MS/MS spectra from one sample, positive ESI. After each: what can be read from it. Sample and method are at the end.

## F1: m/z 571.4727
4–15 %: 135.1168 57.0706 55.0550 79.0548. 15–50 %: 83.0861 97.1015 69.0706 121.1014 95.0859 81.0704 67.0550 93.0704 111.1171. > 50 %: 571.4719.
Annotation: Tentative composition C37H63O4+. tR 416 s.
Assigned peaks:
55.0550: C4H7+
57.0706: C4H9+
67.0550: C5H7+
69.0706: C5H9+
79.0548: C6H7+
81.0704: C6H9+
83.0861: C6H11+
93.0704: C7H9+
95.0859: C7H11+
97.1015: C7H13+
111.1171: C8H15+
121.1014: C9H13+
135.1168: C10H15+
571.4719: precursor

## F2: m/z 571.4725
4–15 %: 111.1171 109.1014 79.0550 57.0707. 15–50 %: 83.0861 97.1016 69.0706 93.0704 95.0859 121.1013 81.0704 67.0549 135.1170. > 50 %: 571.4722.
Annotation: Tentative composition C37H63O4+. tR 428 s.
Assigned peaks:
57.0707: C4H9+
67.0549: C5H7+
69.0706: C5H9+
79.0550: C6H7+
81.0704: C6H9+
83.0861: C6H11+
93.0704: C7H9+
95.0859: C7H11+
97.1016: C7H13+
109.1014: C8H13+
111.1171: C8H15+
121.1013: C9H13+
135.1170: C10H15+
571.4722: precursor

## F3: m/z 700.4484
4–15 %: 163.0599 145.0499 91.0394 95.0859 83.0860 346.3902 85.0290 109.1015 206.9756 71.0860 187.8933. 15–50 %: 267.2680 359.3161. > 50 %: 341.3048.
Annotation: Tentative composition C33H66NO14+. tR 416 s.
Assigned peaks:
71.0860: C5H11+
83.0860: C6H11+
85.0290: C4H5O2+
91.0394: C3H7O3+
95.0859: C7H11+
109.1015: C8H13+
145.0499: C6H9O4+
163.0599: C6H11O5+
267.2680: C18H35O+
341.3048: C21H41O3+
359.3161: C21H43O4+

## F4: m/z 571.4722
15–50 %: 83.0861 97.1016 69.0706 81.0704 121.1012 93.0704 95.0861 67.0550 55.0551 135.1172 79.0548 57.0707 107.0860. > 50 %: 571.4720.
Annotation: Tentative composition C37H63O4+. tR 426 s.
Assigned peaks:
55.0551: C4H7+
57.0707: C4H9+
67.0550: C5H7+
69.0706: C5H9+
79.0548: C6H7+
81.0704: C6H9+
83.0861: C6H11+
93.0704: C7H9+
95.0861: C7H11+
97.1016: C7H13+
107.0860: C8H11+
121.1012: C9H13+
135.1172: C10H15+
571.4720: precursor

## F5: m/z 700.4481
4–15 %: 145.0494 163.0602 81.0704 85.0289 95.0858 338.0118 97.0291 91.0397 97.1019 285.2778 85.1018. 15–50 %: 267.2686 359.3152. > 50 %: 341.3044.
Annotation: Tentative composition C33H66NO14+. tR 418 s.
Assigned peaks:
81.0704: C6H9+
85.0289: C4H5O2+
85.1018: C6H13+
91.0397: C3H7O3+
95.0858: C7H11+
97.0291: C5H5O2+
97.1019: C7H13+
145.0494: C6H9O4+
163.0602: C6H11O5+
267.2686: C18H35O+
341.3044: C21H41O3+
359.3152: C21H43O4+

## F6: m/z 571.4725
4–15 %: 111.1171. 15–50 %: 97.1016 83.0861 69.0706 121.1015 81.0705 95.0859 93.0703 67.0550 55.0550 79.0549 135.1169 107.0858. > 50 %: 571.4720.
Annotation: Tentative composition C37H63O4+. tR 431 s.
Assigned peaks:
55.0550: C4H7+
67.0550: C5H7+
69.0706: C5H9+
79.0549: C6H7+
81.0705: C6H9+
83.0861: C6H11+
93.0703: C7H9+
95.0859: C7H11+
97.1016: C7H13+
107.0858: C8H11+
111.1171: C8H15+
121.1015: C9H13+
135.1169: C10H15+
571.4720: precursor

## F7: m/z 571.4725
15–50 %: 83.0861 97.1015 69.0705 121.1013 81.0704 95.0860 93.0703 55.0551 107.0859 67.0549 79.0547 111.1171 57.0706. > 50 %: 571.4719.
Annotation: Tentative composition C37H63O4+. tR 424 s.
Assigned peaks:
55.0551: C4H7+
57.0706: C4H9+
67.0549: C5H7+
69.0705: C5H9+
79.0547: C6H7+
81.0704: C6H9+
83.0861: C6H11+
93.0703: C7H9+
95.0860: C7H11+
97.1015: C7H13+
107.0859: C8H11+
111.1171: C8H15+
121.1013: C9H13+
571.4719: precursor

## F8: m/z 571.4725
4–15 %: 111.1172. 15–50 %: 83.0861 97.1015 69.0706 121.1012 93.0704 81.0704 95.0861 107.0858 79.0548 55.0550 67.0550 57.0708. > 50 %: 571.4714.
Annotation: Tentative composition C37H63O4+. tR 421 s.
Assigned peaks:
55.0550: C4H7+
57.0708: C4H9+
67.0550: C5H7+
69.0706: C5H9+
79.0548: C6H7+
81.0704: C6H9+
83.0861: C6H11+
93.0704: C7H9+
95.0861: C7H11+
97.1015: C7H13+
107.0858: C8H11+
111.1172: C8H15+
121.1012: C9H13+
571.4714: precursor

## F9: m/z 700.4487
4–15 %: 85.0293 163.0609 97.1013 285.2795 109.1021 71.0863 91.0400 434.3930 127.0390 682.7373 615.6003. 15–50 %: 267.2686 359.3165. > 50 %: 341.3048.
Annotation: Tentative composition C33H66NO14+. tR 414 s.
Assigned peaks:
71.0863: C5H11+
85.0293: C4H5O2+
91.0400: C3H7O3+
97.1013: C7H13+
109.1021: C8H13+
127.0390: C6H7O3+
163.0609: C6H11O5+
267.2686: C18H35O+
285.2795: C18H37O2+
341.3048: C21H41O3+
359.3165: C21H43O4+

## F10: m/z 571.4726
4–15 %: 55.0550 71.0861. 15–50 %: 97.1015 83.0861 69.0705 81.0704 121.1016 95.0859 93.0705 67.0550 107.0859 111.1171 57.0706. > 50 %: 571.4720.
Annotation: Tentative composition C37H63O4+. tR 414 s.
Assigned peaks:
55.0550: C4H7+
57.0706: C4H9+
67.0550: C5H7+
69.0705: C5H9+
71.0861: C5H11+
81.0704: C6H9+
83.0861: C6H11+
93.0705: C7H9+
95.0859: C7H11+
97.1015: C7H13+
107.0859: C8H11+
111.1171: C8H15+
121.1016: C9H13+
571.4720: precursor

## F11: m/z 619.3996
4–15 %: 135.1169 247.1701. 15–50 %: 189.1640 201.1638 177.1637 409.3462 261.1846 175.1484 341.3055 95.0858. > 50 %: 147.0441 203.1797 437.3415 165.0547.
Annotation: Tentatively 3-O-cis-Coumaroylmaslinic acid, CC1(C)CCC2(C(=O)O)CCC3(C)C(=CCC4C5(C)CC(O)C(OC(=O)C=Cc6ccc(O)cc6)C(C)(C)C5CCC43C)C2C1 or a related isomer (C39H54O6, [M+H]+). Class: Prenol lipids. Estimated probability 0.52. tR 436 s.
Ranked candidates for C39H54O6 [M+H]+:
3-O-cis-Coumaroylmaslinic acid, CC1(C)CCC2(C(=O)O)CCC3(C)C(=CCC4C5(C)CC(O)C(OC(=O)C=Cc6ccc(O)cc6)C(C)(C)C5CCC43C)C2C1 17%
CC1CCC2(C(=O)O)CCC3(C)C(=CCC4C5(C)CC(O)C(OC(=O)C=Cc6ccc(O)cc6)C(C)(C)C5CCC43C)C2C1C 9%
none of these 74%
Assigned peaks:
95.0858: C7H11+
135.1169: C10H15+
147.0441: C9H7O2+
165.0547: C9H9O3+
175.1484: C13H19+
177.1637: C13H21+
189.1640: C14H21+
201.1638: C15H21+
203.1797: C15H23+
247.1701: C16H23O2+
261.1846: C17H25O2+
341.3055: C21H41O3+
409.3462: C29H45O+
437.3415: C30H45O2+

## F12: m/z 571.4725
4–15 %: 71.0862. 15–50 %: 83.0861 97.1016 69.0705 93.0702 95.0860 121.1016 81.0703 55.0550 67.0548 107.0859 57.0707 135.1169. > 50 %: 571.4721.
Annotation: Tentative composition C37H63O4+. tR 418 s.
Assigned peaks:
55.0550: C4H7+
57.0707: C4H9+
67.0548: C5H7+
69.0705: C5H9+
71.0862: C5H11+
81.0703: C6H9+
83.0861: C6H11+
93.0702: C7H9+
95.0860: C7H11+
97.1016: C7H13+
107.0859: C8H11+
121.1016: C9H13+
135.1169: C10H15+
571.4721: precursor

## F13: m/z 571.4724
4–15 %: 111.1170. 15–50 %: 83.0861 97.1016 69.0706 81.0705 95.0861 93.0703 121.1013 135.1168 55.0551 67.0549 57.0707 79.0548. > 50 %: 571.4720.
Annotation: Tentative composition C37H63O4+. tR 433 s.
Assigned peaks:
55.0551: C4H7+
57.0707: C4H9+
67.0549: C5H7+
69.0706: C5H9+
79.0548: C6H7+
81.0705: C6H9+
83.0861: C6H11+
93.0703: C7H9+
95.0861: C7H11+
97.1016: C7H13+
111.1170: C8H15+
121.1013: C9H13+
135.1168: C10H15+
571.4720: precursor

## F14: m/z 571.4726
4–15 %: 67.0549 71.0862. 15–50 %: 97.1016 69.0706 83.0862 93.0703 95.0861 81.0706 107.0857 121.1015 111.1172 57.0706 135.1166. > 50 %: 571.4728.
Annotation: Tentative composition C37H63O4+. tR 415 s.
Assigned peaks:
57.0706: C4H9+
67.0549: C5H7+
69.0706: C5H9+
71.0862: C5H11+
81.0706: C6H9+
83.0862: C6H11+
93.0703: C7H9+
95.0861: C7H11+
97.1016: C7H13+
107.0857: C8H11+
111.1172: C8H15+
121.1015: C9H13+
135.1166: C10H15+
571.4728: precursor

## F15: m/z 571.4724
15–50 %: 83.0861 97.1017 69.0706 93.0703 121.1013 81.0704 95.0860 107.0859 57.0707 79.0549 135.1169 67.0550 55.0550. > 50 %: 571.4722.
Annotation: Tentative composition C37H63O4+. tR 434 s.
Assigned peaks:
55.0550: C4H7+
57.0707: C4H9+
67.0550: C5H7+
69.0706: C5H9+
79.0549: C6H7+
81.0704: C6H9+
83.0861: C6H11+
93.0703: C7H9+
95.0860: C7H11+
97.1017: C7H13+
107.0859: C8H11+
121.1013: C9H13+
135.1169: C10H15+
571.4722: precursor

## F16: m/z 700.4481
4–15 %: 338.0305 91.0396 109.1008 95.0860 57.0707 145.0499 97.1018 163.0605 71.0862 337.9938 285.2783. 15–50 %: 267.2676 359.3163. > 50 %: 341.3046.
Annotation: Tentative composition C33H66NO14+. tR 419 s.
Assigned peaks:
57.0707: C4H9+
71.0862: C5H11+
91.0396: C3H7O3+
95.0860: C7H11+
97.1018: C7H13+
109.1008: C8H13+
145.0499: C6H9O4+
163.0605: C6H11O5+
267.2676: C18H35O+
285.2783: C18H37O2+
341.3046: C21H41O3+
359.3163: C21H43O4+

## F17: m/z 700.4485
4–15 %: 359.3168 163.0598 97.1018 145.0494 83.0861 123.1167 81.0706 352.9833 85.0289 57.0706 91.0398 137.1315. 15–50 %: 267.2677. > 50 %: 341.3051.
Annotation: Tentative composition C33H66NO14+. tR 420 s.
Assigned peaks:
57.0706: C4H9+
81.0706: C6H9+
83.0861: C6H11+
85.0289: C4H5O2+
91.0398: C3H7O3+
97.1018: C7H13+
123.1167: C9H15+
145.0494: C6H9O4+
163.0598: C6H11O5+
267.2677: C18H35O+
341.3051: C21H41O3+
359.3168: C21H43O4+

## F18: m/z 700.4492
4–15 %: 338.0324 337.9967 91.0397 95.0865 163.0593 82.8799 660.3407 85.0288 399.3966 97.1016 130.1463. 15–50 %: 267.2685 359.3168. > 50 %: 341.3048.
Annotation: Tentative composition C33H66NO14+. tR 421 s.
Assigned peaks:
85.0288: C4H5O2+
91.0397: C3H7O3+
95.0865: C7H11+
97.1016: C7H13+
163.0593: C6H11O5+
267.2685: C18H35O+
341.3048: C21H41O3+
359.3168: C21H43O4+

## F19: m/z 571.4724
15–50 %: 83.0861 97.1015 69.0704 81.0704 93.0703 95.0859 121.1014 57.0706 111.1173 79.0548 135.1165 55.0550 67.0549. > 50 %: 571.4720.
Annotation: Tentative composition C37H63O4+. tR 417 s.
Assigned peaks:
55.0550: C4H7+
57.0706: C4H9+
67.0549: C5H7+
69.0704: C5H9+
79.0548: C6H7+
81.0704: C6H9+
83.0861: C6H11+
93.0703: C7H9+
95.0859: C7H11+
97.1015: C7H13+
111.1173: C8H15+
121.1014: C9H13+
135.1165: C10H15+
571.4720: precursor

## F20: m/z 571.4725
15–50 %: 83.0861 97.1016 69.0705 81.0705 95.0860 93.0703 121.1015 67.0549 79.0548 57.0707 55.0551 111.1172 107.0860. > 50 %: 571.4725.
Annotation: Tentative composition C37H63O4+. tR 430 s.
Assigned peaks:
55.0551: C4H7+
57.0707: C4H9+
67.0549: C5H7+
69.0705: C5H9+
79.0548: C6H7+
81.0705: C6H9+
83.0861: C6H11+
93.0703: C7H9+
95.0860: C7H11+
97.1016: C7H13+
107.0860: C8H11+
111.1172: C8H15+
121.1015: C9H13+
571.4725: precursor

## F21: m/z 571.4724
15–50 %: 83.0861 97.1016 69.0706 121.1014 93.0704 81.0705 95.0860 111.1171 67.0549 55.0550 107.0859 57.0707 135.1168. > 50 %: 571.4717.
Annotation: Tentative composition C37H63O4+. tR 435 s.
Assigned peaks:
55.0550: C4H7+
57.0707: C4H9+
67.0549: C5H7+
69.0706: C5H9+
81.0705: C6H9+
83.0861: C6H11+
93.0704: C7H9+
95.0860: C7H11+
97.1016: C7H13+
107.0859: C8H11+
111.1171: C8H15+
121.1014: C9H13+
135.1168: C10H15+
571.4717: precursor

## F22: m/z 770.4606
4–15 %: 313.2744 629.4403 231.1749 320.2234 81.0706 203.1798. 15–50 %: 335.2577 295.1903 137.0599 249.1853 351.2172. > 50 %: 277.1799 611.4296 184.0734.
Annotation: Losses from the precursor: C2H8NO4P to 629.4403. By mass alone: 137.0599 C8H9O2+. tR 433 s.

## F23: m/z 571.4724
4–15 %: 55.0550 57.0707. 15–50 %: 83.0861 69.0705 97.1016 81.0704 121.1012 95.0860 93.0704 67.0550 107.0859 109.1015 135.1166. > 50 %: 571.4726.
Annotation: Tentative composition C37H63O4+. tR 419 s.
Assigned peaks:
55.0550: C4H7+
57.0707: C4H9+
67.0550: C5H7+
69.0705: C5H9+
81.0704: C6H9+
83.0861: C6H11+
93.0704: C7H9+
95.0860: C7H11+
97.1016: C7H13+
107.0859: C8H11+
109.1015: C8H13+
121.1012: C9H13+
135.1166: C10H15+
571.4726: precursor

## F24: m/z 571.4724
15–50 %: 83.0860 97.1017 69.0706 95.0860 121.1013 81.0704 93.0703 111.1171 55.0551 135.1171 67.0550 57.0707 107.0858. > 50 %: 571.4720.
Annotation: Tentative composition C37H63O4+. tR 425 s.
Assigned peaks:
55.0551: C4H7+
57.0707: C4H9+
67.0550: C5H7+
69.0706: C5H9+
81.0704: C6H9+
83.0860: C6H11+
93.0703: C7H9+
95.0860: C7H11+
97.1017: C7H13+
107.0858: C8H11+
111.1171: C8H15+
121.1013: C9H13+
135.1171: C10H15+
571.4720: precursor

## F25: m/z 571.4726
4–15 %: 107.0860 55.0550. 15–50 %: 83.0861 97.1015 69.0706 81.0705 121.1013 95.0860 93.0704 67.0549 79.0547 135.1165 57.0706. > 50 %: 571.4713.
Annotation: Tentative composition C37H63O4+. tR 420 s.
Assigned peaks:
55.0550: C4H7+
57.0706: C4H9+
67.0549: C5H7+
69.0706: C5H9+
79.0547: C6H7+
81.0705: C6H9+
83.0861: C6H11+
93.0704: C7H9+
95.0860: C7H11+
97.1015: C7H13+
107.0860: C8H11+
121.1013: C9H13+
135.1165: C10H15+
571.4713: precursor

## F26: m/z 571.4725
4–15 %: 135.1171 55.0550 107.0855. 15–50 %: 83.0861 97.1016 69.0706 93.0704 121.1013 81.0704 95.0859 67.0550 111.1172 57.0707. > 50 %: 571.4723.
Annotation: Tentative composition C37H63O4+. tR 422 s.
Assigned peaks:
55.0550: C4H7+
57.0707: C4H9+
67.0550: C5H7+
69.0706: C5H9+
81.0704: C6H9+
83.0861: C6H11+
93.0704: C7H9+
95.0859: C7H11+
97.1016: C7H13+
107.0855: C8H11+
111.1172: C8H15+
121.1013: C9H13+
135.1171: C10H15+
571.4723: precursor

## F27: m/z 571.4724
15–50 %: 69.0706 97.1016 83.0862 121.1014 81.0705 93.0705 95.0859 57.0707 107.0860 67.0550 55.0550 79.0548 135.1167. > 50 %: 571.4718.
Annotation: Tentative composition C37H63O4+. tR 429 s.
Assigned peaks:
55.0550: C4H7+
57.0707: C4H9+
67.0550: C5H7+
69.0706: C5H9+
79.0548: C6H7+
81.0705: C6H9+
83.0862: C6H11+
93.0705: C7H9+
95.0859: C7H11+
97.1016: C7H13+
107.0860: C8H11+
121.1014: C9H13+
135.1167: C10H15+
571.4718: precursor

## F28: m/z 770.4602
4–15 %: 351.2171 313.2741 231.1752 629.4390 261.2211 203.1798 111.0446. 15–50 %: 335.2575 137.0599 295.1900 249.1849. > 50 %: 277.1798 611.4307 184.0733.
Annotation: By mass alone: 137.0599 C8H9O2+, 111.0446 C6H7O2+. tR 434 s.

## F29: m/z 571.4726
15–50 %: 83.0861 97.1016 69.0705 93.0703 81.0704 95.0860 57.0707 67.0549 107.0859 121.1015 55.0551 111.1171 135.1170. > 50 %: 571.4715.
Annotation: Tentative composition C37H63O4+. tR 413 s.
Assigned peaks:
55.0551: C4H7+
57.0707: C4H9+
67.0549: C5H7+
69.0705: C5H9+
81.0704: C6H9+
83.0861: C6H11+
93.0703: C7H9+
95.0860: C7H11+
97.1016: C7H13+
107.0859: C8H11+
111.1171: C8H15+
121.1015: C9H13+
135.1170: C10H15+
571.4715: precursor

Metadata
Organism or sample type: Plumeria rubra
Acquired on: Orbitrap Fusion
Setting: botanical garden, adult live plants
Material: leaf
Dataset: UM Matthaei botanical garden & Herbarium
